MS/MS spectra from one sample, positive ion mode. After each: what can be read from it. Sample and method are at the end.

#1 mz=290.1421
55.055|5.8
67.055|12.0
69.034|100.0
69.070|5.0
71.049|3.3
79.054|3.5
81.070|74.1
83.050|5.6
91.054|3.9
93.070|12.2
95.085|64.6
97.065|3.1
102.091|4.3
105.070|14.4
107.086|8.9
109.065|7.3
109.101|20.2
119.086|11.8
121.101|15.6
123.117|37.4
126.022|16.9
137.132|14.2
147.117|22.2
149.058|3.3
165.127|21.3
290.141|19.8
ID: Likely formula C13H23NO4S ([M+H]+, ion C13H24NO4S+). Retention 172 s.
Peaks: 55.055 C4H7+; 67.055 C5H7+; 69.034 C4H5O+; 69.070 C5H9+; 81.070 C6H9+; 83.050 C5H7O+; 93.070 C7H9+ (C6H15NO4S lost); 95.085 C7H11+ (C6H13NO4S lost); 102.091 C5H12NO+ (C8H12O3S lost); 105.070 C8H9+ (C5H15NO4S lost); 107.086 C8H11+ (C5H13NO4S lost); 109.065 C7H9O+ (C6H15NO3S lost); 109.101 C8H13+ (C5H11NO4S lost); 119.086 C9H11+ (C4H13NO4S lost); 126.022 C2H8NO3S+ (C11H16O lost); 137.132 C10H17+ (C3H7NO4S lost); 147.117 C11H15+ (C2H9NO4S lost); 165.127 C11H17O+ (C2H7NO3S lost); 290.141 C13H24NO4S+ (precursor)

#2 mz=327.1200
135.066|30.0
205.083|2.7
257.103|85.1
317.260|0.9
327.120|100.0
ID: Ion formula C17H20NaO5+; adduct and structure open. Another ion of the same compound would help confirm this. Retention 181 s.

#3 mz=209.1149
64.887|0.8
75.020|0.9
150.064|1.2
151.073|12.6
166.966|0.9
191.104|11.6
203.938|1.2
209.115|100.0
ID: Tentative composition C10H18NaO3+. Retention 167 s.
Peaks: 151.073 C7H12NaO2+ (C3H6O lost); 191.104 C10H16NaO2+ (H2O lost); 209.115 C10H18NaO3+ (precursor)

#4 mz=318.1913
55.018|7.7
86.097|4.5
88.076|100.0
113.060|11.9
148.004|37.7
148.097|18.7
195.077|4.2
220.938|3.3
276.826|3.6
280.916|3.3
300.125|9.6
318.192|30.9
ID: Tentative composition C15H28NO6+. Another ion of the same compound would help confirm this. Retention 167 s.
Peaks: 55.018 C3H3O+; 113.060 C6H9O2+; 318.192 C15H28NO6+ (precursor)

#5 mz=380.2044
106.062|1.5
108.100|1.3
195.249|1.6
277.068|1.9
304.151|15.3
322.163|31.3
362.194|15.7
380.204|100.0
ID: Tentative composition C18H31NNaO6+. Retention 182 s.
Peaks: 106.062 C5H9NNa+; 304.151 C15H23NNaO4+ (C3H8O2 lost); 322.163 C15H25NNaO5+ (C3H6O lost); 362.194 C18H29NNaO5+ (H2O lost); 380.204 C18H31NNaO6+ (precursor)

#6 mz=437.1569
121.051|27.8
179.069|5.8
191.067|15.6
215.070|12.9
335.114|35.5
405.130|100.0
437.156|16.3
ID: Tentative composition C21H21N6O5+. Retention 174 s.
Peaks: 121.051 C5H5N4+; 179.069 C10H11O3+; 215.070 C13H11O3+; 335.114 C18H15N4O3+ (C3H6N2O2 lost); 405.130 C20H17N6O4+ (CH4O lost); 437.156 C21H21N6O5+ (precursor)

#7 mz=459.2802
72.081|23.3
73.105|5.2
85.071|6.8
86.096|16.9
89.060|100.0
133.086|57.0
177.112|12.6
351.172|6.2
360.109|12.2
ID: Low-mass fragments fit 89.060 C4H9O2+, 86.096 C5H12N+, 72.081 C4H10N+. Formula: undetermined. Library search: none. Retention 166 s.

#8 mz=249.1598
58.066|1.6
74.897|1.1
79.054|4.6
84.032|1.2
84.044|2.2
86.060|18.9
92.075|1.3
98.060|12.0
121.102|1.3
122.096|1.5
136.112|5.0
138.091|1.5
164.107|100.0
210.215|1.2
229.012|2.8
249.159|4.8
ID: Likely formula C14H20N2O2 ([M+H]+, ion C14H21N2O2+). Retention 178 s.
Peaks: 79.054 C6H7+ (C8H14N2O2 lost); 86.060 C4H8NO+ (C10H13NO lost); 98.060 C5H8NO+ (C9H13NO lost); 136.112 C9H14N+ (C5H7NO2 lost); 164.107 C10H14NO+ (C4H7NO lost); 249.159 C14H21N2O2+ (precursor)

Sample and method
Source given for the study: environmental samples
Acquired on: Q Exactive
Method: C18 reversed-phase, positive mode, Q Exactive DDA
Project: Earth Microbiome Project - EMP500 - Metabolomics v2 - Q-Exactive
